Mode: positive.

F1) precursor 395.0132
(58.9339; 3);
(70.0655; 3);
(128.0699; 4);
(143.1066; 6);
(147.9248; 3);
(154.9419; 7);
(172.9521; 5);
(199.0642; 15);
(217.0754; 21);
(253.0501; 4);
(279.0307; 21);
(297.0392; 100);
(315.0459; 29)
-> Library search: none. No confident formula. Neutral losses: HPO3 to 315.0459. By mass alone: 143.1066 C8H15O2+. Observed at 0.8 min.

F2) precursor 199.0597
(56.9654; 6);
(95.0493; 28) "C6H7O+";
(99.0807; 2);
(109.0647; 3);
(111.0802; 2);
(123.0441; 17) "C7H7O2+ loss of C2H4O3";
(125.0231; 2);
(135.0807; 3);
(140.0469; 100) "C7H8O3+•";
(141.0546; 3);
(149.0234; 3);
(153.0913; 5);
(155.0704; 24) "C8H11O3+ loss of CO2";
(159.0324; 3);
(173.0490; 6);
(181.0495; 7) "C9H9O4+ loss of H2O";
(181.0855; 2);
(181.1338; 7)
-> [M+H]+ of C9H10O5, probably Syringic acid, COc1cc(C(=O)O)cc(OC)c1O. Likely class: Benzene and substituted derivatives. (p = 0.80). Observed at 0.8 min.
Structure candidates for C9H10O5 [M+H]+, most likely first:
Syringic acid, COc1cc(C(=O)O)cc(OC)c1O: 0.80
something else: 0.20

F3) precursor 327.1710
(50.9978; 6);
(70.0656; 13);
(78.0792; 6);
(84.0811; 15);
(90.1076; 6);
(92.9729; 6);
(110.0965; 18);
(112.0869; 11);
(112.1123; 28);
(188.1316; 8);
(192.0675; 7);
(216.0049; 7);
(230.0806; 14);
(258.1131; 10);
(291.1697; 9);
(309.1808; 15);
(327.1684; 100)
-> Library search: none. No confident formula. By mass alone: 112.1123 C7H14N+, 112.0869 C5H10N3+, 110.0965 C7H12N+, 84.0811 C5H10N+, 70.0656 C4H8N+. Possible markers: 84.0811 (lysine or pipecolate immonium), 70.0656 (proline immonium). Observed at 0.9 min.

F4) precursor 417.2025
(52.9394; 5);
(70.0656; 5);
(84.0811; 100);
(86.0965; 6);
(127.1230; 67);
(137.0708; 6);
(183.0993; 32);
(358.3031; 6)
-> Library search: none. No confident formula. By mass alone: 137.0708 C7H9N2O+, 127.1230 C7H15N2+, 86.0965 C5H12N+, 84.0811 C5H10N+, 70.0656 C4H8N+. Possible markers: 84.0811 (lysine or pipecolate immonium). Observed at 0.9 min.

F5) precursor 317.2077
(57.8989; 4);
(70.0655; 4) "C4H8N+";
(72.0811; 6) "C4H10N+";
(84.0810; 100) "C5H10N+";
(98.0968; 5) "C6H12N+";
(108.0257; 4);
(112.1118; 5) "C7H14N+";
(125.0966; 4) "C8H13O+";
(128.0706; 17) "C6H10NO2+";
(129.1022; 9) "C6H13N2O+";
(130.0865; 35) "C6H12NO2+";
(140.0707; 9) "C7H10NO2+";
(142.0862; 26) "C7H12NO2+";
(143.1070; 5) "C8H15O2+";
(147.1130; 28) "C6H15N2O2+";
(155.0702; 5) "C8H11O3+";
(186.0763; 32) "C8H12NO4+";
(203.1035; 5) "C8H15N2O4+";
(253.2963; 4);
(254.1756; 7) "C14H24NO3+ loss of CH5NO2";
(267.8256; 4);
(317.2079; 35) "precursor"
-> Likely formula C15H28N2O5 ([M+H]+, ion C15H29N2O5+). Likely class: Carboxylic acids and derivatives. (p = 0.85). Observed at 1.0 min.
Structure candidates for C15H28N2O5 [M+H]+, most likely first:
9-[[(5S)-5-amino-5-carboxypentyl]amino]-9-oxononanoic acid, NC(CCCCNC(=O)CCCCCCCC(=O)O)C(=O)O: 0.10
9-[[(1S)-5-amino-1-carboxypentyl]amino]-9-oxononanoic acid, NCCCCC(NC(=O)CCCCCCCC(=O)O)C(=O)O (in silico): 0.08
something else: 0.82

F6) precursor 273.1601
(70.0656; 8) "C4H8N+";
(72.0812; 10) "C4H10N+";
(84.0810; 4) "C5H10N+";
(84.9601; 3);
(98.0684; 3);
(100.0756; 5) "C5H10NO+";
(137.0596; 5) "C8H9O2+";
(166.7969; 3);
(172.0607; 4);
(173.0645; 6);
(215.0893; 11);
(230.1183; 24) "C14H16NO2+ loss of C2H5N";
(238.1433; 4);
(244.1324; 5) "C15H18NO2+ loss of CH3N";
(256.1334; 10) "C16H18NO2+ loss of NH3";
(256.1905; 5);
(273.1589; 100) "precursor"
-> Tentative composition C16H21N2O2+. (p = 0.75). Observed at 1.0 min.

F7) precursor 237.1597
(55.9350; 4);
(65.9476; 4);
(84.9600; 6);
(87.0443; 7) "C4H7O2+";
(95.0488; 5) "C6H7O+";
(95.0608; 10) "C5H7N2+";
(120.0810; 13) "C8H10N+";
(136.0757; 7) "C8H10NO+";
(146.0969; 25) "C10H12N+ loss of C3H9NO2";
(149.0961; 7) "C10H13O+ loss of C3H8N2O";
(151.0389; 8);
(156.1033; 6);
(159.0802; 10) "C11H11O+ loss of C2H10N2O";
(172.9522; 17);
(177.0538; 7);
(177.0908; 6) "C11H13O2+ loss of C2H8N2";
(177.1381; 8) "C11H17N2+ loss of C2H4O2";
(191.0715; 8);
(201.1377; 8);
(202.1238; 7) "C13H16NO+ loss of H2O + NH3";
(213.9234; 9);
(213.9431; 8);
(219.1029; 9);
(219.1498; 89) "C13H19N2O+ loss of H2O";
(237.1608; 100) "precursor"
-> Tentative composition C13H21N2O2+. (p = 0.77). Observed at 1.1 min.

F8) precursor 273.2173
(63.9310; 5);
(68.8853; 5);
(70.0657; 9) "C4H8N+";
(72.0808; 6) "C4H10N+";
(84.0809; 53) "C5H10N+";
(86.0966; 100) "C5H12N+";
(98.0966; 16) "C6H12N+";
(103.1233; 10) "C5H15N2+";
(111.0077; 6) "C5H3O3+";
(123.0443; 61) "C7H7O2+";
(142.0865; 48) "C7H12NO2+";
(142.9871; 6);
(159.1133; 17) "C7H15N2O2+";
(163.0753; 9);
(189.0549; 7);
(230.1186; 17);
(255.2062; 7) "C14H27N2O2+ loss of H2O";
(256.1898; 8) "C14H26NO3+ loss of NH3";
(273.2165; 28) "precursor"
-> Likely formula C14H28N2O3 ([M+H]+, ion C14H29N2O3+). (p = 0.85). Observed at 1.1 min.

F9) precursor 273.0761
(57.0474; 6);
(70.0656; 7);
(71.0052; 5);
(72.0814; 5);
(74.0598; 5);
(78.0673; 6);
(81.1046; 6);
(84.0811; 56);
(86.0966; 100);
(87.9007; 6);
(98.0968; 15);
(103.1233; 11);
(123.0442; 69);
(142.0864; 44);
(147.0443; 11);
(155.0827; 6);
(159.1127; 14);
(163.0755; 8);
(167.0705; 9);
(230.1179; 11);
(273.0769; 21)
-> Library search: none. No confident formula. By mass alone: 142.0864 C7H12NO2+, 123.0442 C7H7O2+, 103.1233 C5H15N2+, 98.0968 C6H12N+, 86.0966 C5H12N+, 84.0811 C5H10N+, 74.0598 C3H8NO+, 72.0814 C4H10N+, 70.0656 C4H8N+. Possible markers: 86.0966 (leucine or isoleucine immonium), 84.0811 (lysine or pipecolate immonium). Observed at 1.1 min.

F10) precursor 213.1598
(70.0656; 4) "C4H8N+";
(72.0811; 2) "C4H10N+";
(73.0288; 4) "C3H5O2+";
(95.0607; 8) "C5H7N2+";
(96.0683; 5);
(97.0759; 3) "C5H9N2+";
(107.0491; 4) "C7H7O+";
(109.0760; 3) "C6H9N2+";
(111.0803; 4) "C7H11O+";
(125.0597; 5) "C7H9O2+ loss of C4H12N2";
(125.0711; 3) "C6H9N2O+ loss of C5H12O";
(135.0438; 3);
(141.0544; 4);
(149.0600; 3);
(151.0392; 5);
(153.0552; 3);
(153.0908; 3) "C9H13O2+ loss of C2H8N2";
(165.0548; 5);
(165.1388; 4) "C10H17N2+ loss of CH4O2";
(167.0338; 10);
(167.0701; 14);
(169.0864; 4);
(177.0905; 3);
(177.1390; 12) "C11H17N2+ loss of 2 H2O";
(195.0659; 4);
(195.1004; 9);
(195.1495; 50) "C11H19N2O+ loss of H2O";
(213.1599; 100) "precursor"
-> Likely formula C11H20N2O2 ([M+H]+, ion C11H21N2O2+). (p = 0.83). Observed at 1.2 min.

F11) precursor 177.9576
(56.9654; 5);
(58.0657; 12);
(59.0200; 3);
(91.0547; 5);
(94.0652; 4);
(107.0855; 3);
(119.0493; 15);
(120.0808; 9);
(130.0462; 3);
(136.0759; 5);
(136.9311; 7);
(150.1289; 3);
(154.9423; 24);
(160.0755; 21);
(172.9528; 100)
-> Likely inorganic or metal-containing ion. (p = 0.80). Observed at 1.2 min.

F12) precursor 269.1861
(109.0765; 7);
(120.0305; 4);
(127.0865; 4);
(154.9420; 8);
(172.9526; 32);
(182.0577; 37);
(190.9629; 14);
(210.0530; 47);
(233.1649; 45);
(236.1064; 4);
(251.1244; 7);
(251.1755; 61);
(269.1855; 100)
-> Tentative composition C14H25N2O3+. Observed at 1.2 min.

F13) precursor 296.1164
(108.9956; 11) "C2H5O3S+";
(136.0065; 27) "C3H6NO3S+";
(152.0377; 9) "C4H10NO3S+";
(182.0119; 100) "C4H8NO5S+";
(250.1109; 3);
(296.1167; 6) "precursor"
-> Likely formula C11H21NO6S ([M+H]+, ion C11H22NO6S+). Likely class: Carboxylic acids and derivatives. (p = 0.89). Observed at 1.3 min.
Structure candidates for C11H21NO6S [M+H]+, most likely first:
CCCCCC(=O)CC(NCCS(=O)(=O)O)C(=O)O (in silico): 0.19
something else: 0.81

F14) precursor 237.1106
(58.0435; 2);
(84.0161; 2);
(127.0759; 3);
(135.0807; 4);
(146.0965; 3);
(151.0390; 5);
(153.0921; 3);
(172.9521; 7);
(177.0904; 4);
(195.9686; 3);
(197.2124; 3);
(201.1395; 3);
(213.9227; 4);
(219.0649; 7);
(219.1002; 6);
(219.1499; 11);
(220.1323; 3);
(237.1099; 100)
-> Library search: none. No confident formula. Neutral losses: H2O to 219.1002, C2H4O2 to 177.0904. By mass alone: 146.0965 C10H12N+, 135.0807 C9H11O+, 127.0759 C7H11O2+. Observed at 1.3 min.

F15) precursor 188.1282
(55.0548; 8) "C4H7+";
(71.0859; 16) "C5H11+";
(74.0240; 100) "C2H4NO2+";
(97.1013; 15) "C7H13+ loss of C2H5NO3";
(99.0806; 34) "C6H11O+ loss of C3H7NO2";
(115.1119; 42) "C7H15O+ loss of C2H3NO2";
(129.0913; 3);
(142.1228; 30) "C8H16NO+ loss of CH2O2";
(188.1289; 4) "precursor"
-> Tentatively 2-amino-4-oxononanoic acid, CCCCCC(=O)CC(N)C(=O)O (C9H17NO3, [M+H]+). Likely class: Carboxylic acids and derivatives. (p = 0.70). Observed at 1.4 min.
Structure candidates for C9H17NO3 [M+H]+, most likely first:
2-amino-4-oxononanoic acid, CCCCCC(=O)CC(N)C(=O)O: 0.70
something else: 0.30

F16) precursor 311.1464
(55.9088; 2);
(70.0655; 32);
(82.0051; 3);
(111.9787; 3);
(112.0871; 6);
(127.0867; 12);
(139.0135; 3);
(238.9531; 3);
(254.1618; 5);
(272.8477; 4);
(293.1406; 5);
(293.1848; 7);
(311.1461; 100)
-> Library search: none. Candidate ion formulas, none certain: C12H19N6O4+ 0.20. By mass alone: 127.0867 C6H11N2O+, 112.0871 C5H10N3+, 70.0655 C4H8N+. Possible markers: 70.0655 (proline immonium). Observed at 1.5 min.

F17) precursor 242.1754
(56.9655; 5);
(69.0339; 6) "C4H5O+";
(71.0495; 10) "C4H7O+";
(81.0704; 7) "C6H9+";
(85.0649; 16) "C5H9O+";
(86.0602; 32) "C4H8NO+";
(93.0699; 5) "C7H9+";
(95.0491; 5) "C6H7O+";
(97.1012; 9) "C7H13+";
(98.9755; 13);
(107.0856; 18) "C8H11+";
(110.0603; 5) "C6H8NO+";
(113.0597; 12) "C6H9O2+";
(116.9861; 14);
(123.0812; 5) "C8H11O+";
(125.0963; 29) "C8H13O+";
(128.9862; 6);
(134.9967; 7);
(143.1068; 100) "C8H15O2+ loss of C5H9NO";
(146.9969; 6);
(158.9967; 16);
(166.0390; 5);
(170.0594; 5);
(177.0078; 13);
(207.1379; 5) "C13H19O2+ loss of H2O + NH3";
(224.1653; 13) "C13H22NO2+ loss of H2O";
(227.0584; 10);
(242.1758; 37) "precursor"
-> Tentative composition C13H24NO3+. (p = 0.53). Observed at 1.5 min.

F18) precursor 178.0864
(56.9653; 2);
(58.0656; 4) "C3H8N+";
(91.0542; 3) "C7H7+ loss of C3H5NO2";
(117.0572; 4);
(119.0492; 7) "C8H7O+ loss of C2H5NO";
(120.0444; 1);
(130.0647; 1);
(132.0808; 10) "C9H10N+ loss of CH2O2";
(134.0966; 11) "C9H12N+ loss of CO2";
(136.9312; 1);
(150.0910; 3) "C9H12NO+ loss of CO";
(154.9419; 5);
(160.0759; 53) "C10H10NO+ loss of H2O";
(172.9526; 22);
(178.0863; 100) "precursor"
-> Likely formula C10H11NO2 ([M+H]+, ion C10H12NO2+). (p = 0.87). Observed at 1.5 min.
Structure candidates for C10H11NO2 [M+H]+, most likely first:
CN1CC23CC1C=CC2=CC(=O)O3: 0.06
3-(methylaminomethyl)-3H-2-benzofuran-1-one, CNCC1OC(=O)c2ccccc21: 0.06
something else: 0.88

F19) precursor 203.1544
(55.0547; 2) "C4H7+";
(62.9822; 4);
(81.0450; 3) "C4H5N2+";
(83.0856; 5) "C6H11+";
(96.0809; 11) "C6H10N+";
(105.0703; 3) "C8H9+ loss of C5H10N2";
(105.9559; 3);
(122.0966; 12) "C8H12N+ loss of C5H7N";
(157.1419; 10);
(160.0997; 8) "C10H12N2+•";
(161.1078; 5) "C10H13N2+ loss of C3H6";
(185.0962; 4);
(186.1281; 7) "C13H16N+ loss of NH3";
(203.1546; 100) "precursor"
-> Likely formula C13H18N2 ([M+H]+, ion C13H19N2+). (p = 0.71). Observed at 1.6 min.
Structure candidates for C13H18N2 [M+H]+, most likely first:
octaaminoacridine, Nc1c2c(nc3c1CCCC3)CCCC2: 0.13
Cc1cccc(NC2=NC(C)CC2)c1C: 0.05
Cc1cccc(C)c1NC1=NC(C)CC1: 0.03
something else: 0.79

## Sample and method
Organism or sample type: Homo sapiens
MS platform: Q Exactive
Sample: treatment: bacteriophage therapy with antibiotics; clinical group: Staphylococcus aureus device infection; material: saliva swab; time: day 24; method: C18 reverse phase, positive ESI, Q Exactive; extract: methanol-water (4:1)
Project: Bacteriophage
